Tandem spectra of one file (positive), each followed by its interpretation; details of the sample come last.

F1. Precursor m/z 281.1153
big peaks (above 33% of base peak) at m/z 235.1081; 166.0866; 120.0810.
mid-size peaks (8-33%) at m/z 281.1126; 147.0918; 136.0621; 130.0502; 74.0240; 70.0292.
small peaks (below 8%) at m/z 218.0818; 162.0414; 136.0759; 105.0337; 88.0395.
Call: Tentatively beta-aspartyl-phenylalanine, NC(CC(=O)NC(Cc1ccccc1)C(=O)O)C(=O)O (C13H16N2O5, [M+H]+). Elutes at 1.5 min.
Ranked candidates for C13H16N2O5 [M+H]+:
- beta-aspartyl-phenylalanine, NC(CC(=O)NC(Cc1ccccc1)C(=O)O)C(=O)O: 0.60
- Asp-Phe, NC(CC(=O)O)C(=O)NC(Cc1ccccc1)C(=O)O: 0.05
- something else: 0.35
Annotated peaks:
- m/z 281.1126 C13H17N2O5+ (precursor)
- m/z 235.1081 C12H15N2O3+ loss of CH2O2
- m/z 218.0818 C12H12NO3+ loss of CH5NO2
- m/z 166.0866 C9H12NO2+
- m/z 147.0918 C9H11N2+
- m/z 136.0759 C8H10NO+
- m/z 130.0502 C5H8NO3+
- m/z 120.0810 C8H10N+
- m/z 105.0337 C7H5O+
- m/z 88.0395 C3H6NO2+
- m/z 74.0240 C2H4NO2+
- m/z 70.0292 C3H4NO+

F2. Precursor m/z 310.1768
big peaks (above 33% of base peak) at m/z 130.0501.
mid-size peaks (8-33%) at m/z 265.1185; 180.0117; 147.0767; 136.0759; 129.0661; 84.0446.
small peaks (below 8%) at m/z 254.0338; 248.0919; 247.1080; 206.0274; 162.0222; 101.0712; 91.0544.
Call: Best ion formula, uncertain: C15H24N3O4+. Likely class: Carboxylic acids and derivatives. Elutes at 1.5 min.
Annotated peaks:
- m/z 265.1185 C13H17N2O4+ loss of C2H7N
- m/z 247.1080 C13H15N2O3+ loss of C2H9NO
- m/z 147.0767 C5H11N2O3+
- m/z 136.0759 C8H10NO+
- m/z 130.0501 C5H8NO3+
- m/z 129.0661 C5H9N2O2+
- m/z 91.0544 C7H7+
- m/z 84.0446 C4H6NO+

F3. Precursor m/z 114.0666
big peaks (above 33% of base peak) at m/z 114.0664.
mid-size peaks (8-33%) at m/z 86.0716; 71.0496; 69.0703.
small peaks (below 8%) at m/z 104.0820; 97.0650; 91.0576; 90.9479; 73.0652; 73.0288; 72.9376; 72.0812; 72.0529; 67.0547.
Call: Best ion formula, uncertain: C4H8N3O+. The call may need more than this one scan. Elutes at 1.5 min.

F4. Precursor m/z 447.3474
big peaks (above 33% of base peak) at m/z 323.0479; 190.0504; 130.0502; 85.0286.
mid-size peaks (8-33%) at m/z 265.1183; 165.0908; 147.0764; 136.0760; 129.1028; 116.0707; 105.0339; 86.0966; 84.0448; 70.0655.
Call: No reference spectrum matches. No formula scored well. Fragments with one fitting formula: 147.0764 C5H11N2O3+, 136.0760 C8H10NO+, 130.0502 C5H8NO3+, 129.1028 C6H13N2O+, 116.0707 C5H10NO2+, 86.0966 C5H12N+, 85.0286 C4H5O2+, 84.0448 C4H6NO+, 70.0655 C4H8N+. Elutes at 1.5 min.

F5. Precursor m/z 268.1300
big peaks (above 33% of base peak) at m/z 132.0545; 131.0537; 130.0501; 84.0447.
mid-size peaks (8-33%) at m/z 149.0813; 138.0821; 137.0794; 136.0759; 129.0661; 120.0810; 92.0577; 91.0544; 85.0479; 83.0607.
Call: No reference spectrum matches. No formula scored well. Fragments with one fitting formula: 130.0501 C5H8NO3+, 129.0661 C5H9N2O2+, 120.0810 C8H10N+, 91.0544 C7H7+, 84.0447 C4H6NO+, 83.0607 C4H7N2+. Elutes at 1.5 min.

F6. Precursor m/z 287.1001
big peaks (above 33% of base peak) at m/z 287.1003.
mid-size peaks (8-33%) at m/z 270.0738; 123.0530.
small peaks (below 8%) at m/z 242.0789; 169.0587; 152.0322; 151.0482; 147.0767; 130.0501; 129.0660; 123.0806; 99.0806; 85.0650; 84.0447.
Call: Likely Phenylacetylglutamine, NC(=O)CCC(NC(=O)Cc1ccccc1)C(=O)O (C13H16N2O4, [M+Na]+). Likely class: Carboxylic acids and derivatives. Elutes at 1.5 min.
Ranked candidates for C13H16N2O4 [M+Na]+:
- Phenylacetylglutamine, NC(=O)CCC(NC(=O)Cc1ccccc1)C(=O)O: 0.90
- something else: 0.10
Annotated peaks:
- m/z 287.1003 C13H16N2NaO4+ (precursor)
- m/z 270.0738 C13H13NNaO4+ loss of NH3
- m/z 242.0789 C12H13NNaO3+ loss of CH3NO
- m/z 169.0587 C5H10N2NaO3+
- m/z 152.0322 C5H7NNaO3+
- m/z 151.0482 C5H8N2NaO2+
- m/z 147.0767 C5H11N2O3+ (piece *NC(CCC(N)=O)C(=O)O)
- m/z 130.0501 C5H8NO3+ (piece *C(CCC(N)=O)C(=O)O)
- m/z 129.0660 C5H9N2O2+
- m/z 123.0806 C8H11O+
- m/z 123.0530 C4H8N2NaO+
- m/z 99.0806 C6H11O+
- m/z 85.0650 C5H9O+
- m/z 84.0447 C4H6NO+

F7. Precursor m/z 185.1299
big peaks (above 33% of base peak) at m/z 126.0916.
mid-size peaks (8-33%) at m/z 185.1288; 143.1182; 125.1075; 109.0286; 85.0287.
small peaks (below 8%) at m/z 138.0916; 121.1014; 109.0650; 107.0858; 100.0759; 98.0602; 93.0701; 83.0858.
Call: C9H17N2O2+; most likely C9H16N2O2 as [M+H]+. No structure assigned. Elutes at 1.5 min.
Ranked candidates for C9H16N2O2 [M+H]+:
- N-[3-(2-oxopyrrolidin-1-yl)propyl]acetamide, CC(=O)NCCCN1CCCC1=O: 0.35
- something else: 0.65
Annotated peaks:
- m/z 185.1288 C9H17N2O2+ (precursor)
- m/z 143.1182 C7H15N2O+ loss of C2H2O
- m/z 126.0916 C7H12NO+ loss of C2H5NO
- m/z 125.1075 C7H13N2+ loss of C2H4O2
- m/z 109.0650 C7H9O+ loss of C2H8N2O
- m/z 107.0858 C8H11+ loss of CH6N2O2
- m/z 100.0759 C5H10NO+ loss of C4H7NO
- m/z 98.0602 C5H8NO+ loss of C4H9NO
- m/z 93.0701 C7H9+ loss of C2H8N2O2
- m/z 85.0287 C4H5O2+
- m/z 83.0858 C6H11+

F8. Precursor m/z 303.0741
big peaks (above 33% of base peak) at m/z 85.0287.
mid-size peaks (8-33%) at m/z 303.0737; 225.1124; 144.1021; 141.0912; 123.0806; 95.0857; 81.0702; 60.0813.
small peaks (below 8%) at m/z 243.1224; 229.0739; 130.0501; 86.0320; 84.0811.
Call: Likely Phenylacetylglutamine, NC(=O)CCC(NC(=O)Cc1ccccc1)C(=O)O (C13H16N2O4, [M+K]+). Likely class: Carboxylic acids and derivatives. Another ion of the same compound would help confirm this. Elutes at 1.5 min.
Annotated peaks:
- m/z 303.0737 C13H16KN2O4+ (precursor)
- m/z 229.0739 C11H14KN2O+ loss of C2H2O3
- m/z 144.1021 C7H14NO2+
- m/z 141.0912 C8H13O2+
- m/z 130.0501 C5H8NO3+ (piece *C(CCC(N)=O)C(=O)O)
- m/z 123.0806 C8H11O+
- m/z 95.0857 C7H11+
- m/z 85.0287 C4H5O2+
- m/z 84.0811 C5H10N+
- m/z 81.0702 C6H9+
- m/z 60.0813 C3H10N+

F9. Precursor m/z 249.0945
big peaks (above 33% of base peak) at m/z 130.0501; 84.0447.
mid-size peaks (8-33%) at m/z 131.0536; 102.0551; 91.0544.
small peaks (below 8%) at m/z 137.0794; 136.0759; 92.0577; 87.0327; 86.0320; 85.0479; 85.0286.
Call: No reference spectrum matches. No formula scored well. Fragments with one fitting formula: 130.0501 C5H8NO3+, 102.0551 C4H8NO2+, 91.0544 C7H7+, 84.0447 C4H6NO+. Elutes at 1.6 min.

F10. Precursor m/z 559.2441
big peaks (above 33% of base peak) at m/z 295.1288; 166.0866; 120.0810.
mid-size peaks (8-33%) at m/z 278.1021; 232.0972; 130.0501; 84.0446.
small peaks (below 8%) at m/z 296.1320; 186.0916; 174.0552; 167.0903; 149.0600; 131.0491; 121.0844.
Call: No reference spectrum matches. Formula candidates: C32H35N2O7+ (score 0.23, explains 94%). Fragments with one fitting formula: 130.0501 C5H8NO3+, 120.0810 C8H10N+, 84.0446 C4H6NO+. Elutes at 1.6 min.

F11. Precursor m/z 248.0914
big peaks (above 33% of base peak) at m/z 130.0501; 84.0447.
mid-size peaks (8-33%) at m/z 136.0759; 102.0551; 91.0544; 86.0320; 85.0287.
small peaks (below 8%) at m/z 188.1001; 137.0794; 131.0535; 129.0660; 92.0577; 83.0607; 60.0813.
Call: [M+H-H2O]+ of C13H15NO5; a weak lead is N-Phenylacetylglutamic acid, O=C(O)CCC(NC(=O)Cc1ccccc1)C(=O)O or something close to it. Likely class: Carboxylic acids and derivatives. Elutes at 1.6 min.
Ranked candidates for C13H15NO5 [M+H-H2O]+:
- N-Phenylacetylglutamic acid, O=C(O)CCC(NC(=O)Cc1ccccc1)C(=O)O: 0.45
- something else: 0.55
Annotated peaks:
- m/z 136.0759 C8H10NO+
- m/z 130.0501 C5H8NO3+
- m/z 102.0551 C4H8NO2+
- m/z 91.0544 C7H7+
- m/z 85.0287 C4H5O2+
- m/z 84.0447 C4H6NO+

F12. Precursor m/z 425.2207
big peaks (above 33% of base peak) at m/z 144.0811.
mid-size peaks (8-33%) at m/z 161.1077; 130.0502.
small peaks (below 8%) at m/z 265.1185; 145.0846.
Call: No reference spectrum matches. No formula scored well. Fragments with one fitting formula: 161.1077 C10H13N2+, 144.0811 C10H10N+, 130.0502 C5H8NO3+. Elutes at 1.6 min.

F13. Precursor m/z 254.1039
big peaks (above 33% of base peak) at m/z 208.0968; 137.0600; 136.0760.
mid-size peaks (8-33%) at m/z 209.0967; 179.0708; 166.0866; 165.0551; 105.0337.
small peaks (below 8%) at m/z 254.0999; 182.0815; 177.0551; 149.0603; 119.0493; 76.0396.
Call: [M+H]+ of C12H15NO5; a weak lead is N-Lactoyl-tyrosine (N-Lac-Tyr), CC(O)C(=O)NC(Cc1ccc(O)cc1)C(=O)O or something close to it. Likely class: Carboxylic acids and derivatives. Elutes at 1.6 min.
Ranked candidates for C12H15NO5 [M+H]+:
- N-Lactoyl-tyrosine (N-Lac-Tyr), CC(O)C(=O)NC(Cc1ccc(O)cc1)C(=O)O: 0.11
- something else: 0.89
Annotated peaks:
- m/z 254.0999 C12H16NO5+ (precursor)
- m/z 208.0968 C11H14NO3+ loss of CH2O2
- m/z 182.0815 C9H12NO3+ loss of C3H4O2
- m/z 179.0708 C10H11O3+ loss of C2H5NO2
- m/z 177.0551 C10H9O3+ loss of C2H7NO2
- m/z 166.0866 C9H12NO2+ loss of C3H4O3
- m/z 165.0551 C9H9O3+ loss of C3H7NO2
- m/z 149.0603 C9H9O2+
- m/z 137.0600 C8H9O2+
- m/z 136.0760 C8H10NO+
- m/z 119.0493 C8H7O+
- m/z 105.0337 C7H5O+
- m/z 76.0396 C2H6NO2+

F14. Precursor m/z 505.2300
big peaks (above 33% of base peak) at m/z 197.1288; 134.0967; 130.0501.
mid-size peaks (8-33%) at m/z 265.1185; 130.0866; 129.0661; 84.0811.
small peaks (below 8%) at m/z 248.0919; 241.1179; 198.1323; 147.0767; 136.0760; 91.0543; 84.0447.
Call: Best ion formula, uncertain: C24H33N4O8+. This scan alone may not settle the call. Elutes at 1.6 min.
Annotated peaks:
- m/z 265.1185 C13H17N2O4+
- m/z 248.0919 C13H14NO4+
- m/z 197.1288 C10H17N2O2+
- m/z 147.0767 C5H11N2O3+
- m/z 136.0760 C8H10NO+
- m/z 134.0967 C9H12N+
- m/z 130.0866 C6H12NO2+
- m/z 130.0501 C5H8NO3+
- m/z 129.0661 C5H9N2O2+
- m/z 84.0811 C5H10N+
- m/z 84.0447 C4H6NO+

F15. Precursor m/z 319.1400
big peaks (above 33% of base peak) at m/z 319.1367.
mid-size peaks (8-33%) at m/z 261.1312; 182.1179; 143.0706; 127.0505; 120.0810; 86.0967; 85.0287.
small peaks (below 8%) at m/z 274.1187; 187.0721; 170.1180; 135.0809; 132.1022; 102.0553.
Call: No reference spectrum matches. No formula scored well. Losses from the precursor: CH3NO to 274.1187. Fragments with one fitting formula: 170.1180 C9H16NO2+, 143.0706 C7H11O3+, 135.0809 C9H11O+, 132.1022 C6H14NO2+, 127.0505 C5H7N2O2+, 120.0810 C8H10N+, 102.0553 C4H8NO2+, 86.0967 C5H12N+, 85.0287 C4H5O2+. Elutes at 1.6 min.

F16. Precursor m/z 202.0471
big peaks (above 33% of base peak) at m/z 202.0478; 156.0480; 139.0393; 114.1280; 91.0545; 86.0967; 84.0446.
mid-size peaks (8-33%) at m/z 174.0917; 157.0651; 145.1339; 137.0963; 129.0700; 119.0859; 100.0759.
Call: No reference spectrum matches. No formula scored well. Fragments with one fitting formula: 139.0393 C7H7O3+, 91.0545 C7H7+, 84.0446 C4H6NO+. Elutes at 1.6 min.

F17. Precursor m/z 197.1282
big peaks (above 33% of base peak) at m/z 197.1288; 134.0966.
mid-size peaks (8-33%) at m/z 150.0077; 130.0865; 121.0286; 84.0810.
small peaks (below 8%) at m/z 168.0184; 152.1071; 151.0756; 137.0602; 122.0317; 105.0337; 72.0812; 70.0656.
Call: Best ion formula, uncertain: C10H17N2O2+. Elutes at 1.6 min.
Ranked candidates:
- alpha-Amino-1H-pyrrole-1-hexanoic acid, NC(CCCCn1cccc1)C(=O)O as [M+H]+: 0.43
- Amyclenomycin, NC1C=CC(CCC(N)C(=O)O)C=C1 as [M+H]+: 0.05
- N-Methylphenylalanine, CNC(Cc1ccccc1)C(=O)O as [M+NH4]+: 0.03
- something else: 0.49
Annotated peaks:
- m/z 197.1288 C10H17N2O2+ (precursor)
- m/z 151.0756 C9H11O2+ loss of CH6N2
- m/z 137.0602 C8H9O2+ loss of C2H8N2
- m/z 134.0966 C9H12N+ loss of CH5NO2
- m/z 130.0865 C6H12NO2+ loss of C4H5N
- m/z 84.0810 C5H10N+
- m/z 72.0812 C4H10N+
- m/z 70.0656 C4H8N+

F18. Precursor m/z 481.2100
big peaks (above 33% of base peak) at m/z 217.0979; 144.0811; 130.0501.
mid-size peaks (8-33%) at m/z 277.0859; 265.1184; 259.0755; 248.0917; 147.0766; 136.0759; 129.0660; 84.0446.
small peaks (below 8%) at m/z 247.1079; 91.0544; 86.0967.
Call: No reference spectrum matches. No formula scored well. Fragments with one fitting formula: 147.0766 C5H11N2O3+, 144.0811 C10H10N+, 136.0759 C8H10NO+, 130.0501 C5H8NO3+, 129.0660 C5H9N2O2+, 91.0544 C7H7+, 86.0967 C5H12N+, 84.0446 C4H6NO+. Elutes at 1.6 min.

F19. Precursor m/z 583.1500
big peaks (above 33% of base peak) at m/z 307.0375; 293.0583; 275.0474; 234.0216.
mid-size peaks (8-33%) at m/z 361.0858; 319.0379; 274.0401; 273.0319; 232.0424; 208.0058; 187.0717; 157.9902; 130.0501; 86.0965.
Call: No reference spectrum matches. No formula scored well. Fragments with one fitting formula: 130.0501 C5H8NO3+, 86.0965 C5H12N+. Elutes at 1.7 min.

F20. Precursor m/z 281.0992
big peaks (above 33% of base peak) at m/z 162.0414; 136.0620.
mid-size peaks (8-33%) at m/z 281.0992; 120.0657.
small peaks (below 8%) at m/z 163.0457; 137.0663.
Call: Tentatively 3-hydroxy-2-(7H-purin-6-ylcarbamoylamino)butanoic acid, CC(O)C(NC(=O)Nc1ncnc2nc[nH]c12)C(=O)O (C10H12N6O4, [M+H]+). Elutes at 1.7 min.
Ranked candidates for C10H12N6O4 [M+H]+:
- 3-hydroxy-2-(7H-purin-6-ylcarbamoylamino)butanoic acid, CC(O)C(NC(=O)Nc1ncnc2nc[nH]c12)C(=O)O: 0.66
- something else: 0.34
Annotated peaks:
- m/z 281.0992 C10H13N6O4+ (precursor)
- m/z 162.0414 C6H4N5O+
- m/z 136.0620 C5H6N5+
- m/z 120.0657 C4H10NO3+

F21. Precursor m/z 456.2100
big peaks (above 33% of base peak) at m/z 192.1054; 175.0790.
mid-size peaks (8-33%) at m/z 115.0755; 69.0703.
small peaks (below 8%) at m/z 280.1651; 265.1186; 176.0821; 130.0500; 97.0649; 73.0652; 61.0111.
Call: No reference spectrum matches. No formula scored well. Fragments with one fitting formula: 130.0500 C5H8NO3+, 69.0703 C5H9+. Elutes at 1.7 min.

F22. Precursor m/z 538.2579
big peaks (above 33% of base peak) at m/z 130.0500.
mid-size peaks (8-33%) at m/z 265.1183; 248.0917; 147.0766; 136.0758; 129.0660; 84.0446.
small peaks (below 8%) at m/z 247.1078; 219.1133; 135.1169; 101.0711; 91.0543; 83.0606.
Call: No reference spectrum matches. Formula candidates: C26H40N3O7S+ (score 0.11, explains 95%). Fragments with one fitting formula: 147.0766 C5H11N2O3+, 130.0500 C5H8NO3+, 129.0660 C5H9N2O2+, 91.0543 C7H7+, 84.0446 C4H6NO+. Elutes at 1.7 min.

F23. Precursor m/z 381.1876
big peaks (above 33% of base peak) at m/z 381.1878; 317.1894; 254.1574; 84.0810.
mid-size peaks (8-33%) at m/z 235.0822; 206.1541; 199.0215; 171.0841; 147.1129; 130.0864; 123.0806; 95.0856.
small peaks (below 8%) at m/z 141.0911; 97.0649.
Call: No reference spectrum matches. Formula candidates: C16H33N2O4S2+ (score 0.41, explains 97%). Fragments with one fitting formula: 147.1129 C6H15N2O2+, 95.0856 C7H11+, 84.0810 C5H10N+. Elutes at 1.8 min.

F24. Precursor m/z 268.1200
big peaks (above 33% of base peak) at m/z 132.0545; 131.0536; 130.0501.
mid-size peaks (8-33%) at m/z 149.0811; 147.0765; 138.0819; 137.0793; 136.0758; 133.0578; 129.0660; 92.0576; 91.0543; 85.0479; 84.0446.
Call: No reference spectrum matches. No formula scored well. Fragments with one fitting formula: 130.0501 C5H8NO3+, 91.0543 C7H7+, 84.0446 C4H6NO+. Elutes at 1.8 min.

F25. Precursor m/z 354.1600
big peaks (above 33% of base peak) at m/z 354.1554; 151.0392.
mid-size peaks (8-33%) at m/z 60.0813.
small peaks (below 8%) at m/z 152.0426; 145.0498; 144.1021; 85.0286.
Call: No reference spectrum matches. No formula scored well. Fragments with one fitting formula: 85.0286 C4H5O2+, 60.0813 C3H10N+. Elutes at 1.8 min.

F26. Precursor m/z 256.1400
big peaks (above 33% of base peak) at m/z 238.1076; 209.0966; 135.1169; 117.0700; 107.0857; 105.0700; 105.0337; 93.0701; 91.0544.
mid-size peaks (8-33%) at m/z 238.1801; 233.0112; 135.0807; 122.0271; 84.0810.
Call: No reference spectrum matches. No formula scored well. Elutes at 1.8 min.

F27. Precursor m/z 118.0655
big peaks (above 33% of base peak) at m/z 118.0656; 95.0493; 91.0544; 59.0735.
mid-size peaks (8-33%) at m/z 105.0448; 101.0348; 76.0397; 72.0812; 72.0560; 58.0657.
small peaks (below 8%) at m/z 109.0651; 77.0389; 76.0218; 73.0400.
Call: Composition C8H8N+; not identified further. Elutes at 1.8 min.

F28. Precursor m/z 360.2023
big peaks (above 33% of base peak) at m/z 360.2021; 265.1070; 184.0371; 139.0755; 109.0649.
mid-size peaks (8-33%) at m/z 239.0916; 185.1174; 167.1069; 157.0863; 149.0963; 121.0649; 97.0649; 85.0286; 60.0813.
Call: C17H30NO7+; most likely C17H29NO7 as [M+H]+. No structure assigned. Likely class: Fatty Acyls. Elutes at 1.8 min.
Annotated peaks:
- m/z 360.2021 C17H30NO7+ (precursor)
- m/z 265.1070 C14H17O5+ loss of C3H13NO2
- m/z 185.1174 C10H17O3+
- m/z 184.0371 C8H8O5+•
- m/z 167.1069 C10H15O2+
- m/z 157.0863 C8H13O3+
- m/z 149.0963 C10H13O+
- m/z 139.0755 C8H11O2+
- m/z 121.0649 C8H9O+
- m/z 109.0649 C7H9O+
- m/z 97.0649 C6H9O+
- m/z 85.0286 C4H5O2+
- m/z 60.0813 C3H10N+

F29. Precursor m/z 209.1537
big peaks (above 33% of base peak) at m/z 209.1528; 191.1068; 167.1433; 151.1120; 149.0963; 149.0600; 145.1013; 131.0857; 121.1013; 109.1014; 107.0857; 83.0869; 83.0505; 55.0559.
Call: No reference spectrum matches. No formula scored well. Losses from the precursor: C2H2O to 167.1433. Fragments with one fitting formula: 121.1013 C9H13+, 109.1014 C8H13+, 107.0857 C8H11+. Elutes at 1.8 min.

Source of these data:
Species: Homo sapiens
MS platform: Q Exactive
Extract: methanol
Material: urine
Clinical group: healthy
Method: C18 positive ESI, Q Exactive
Project: Amerindians UrbanizationGradient
Keywords: feces, urine, skin, urban
Accession: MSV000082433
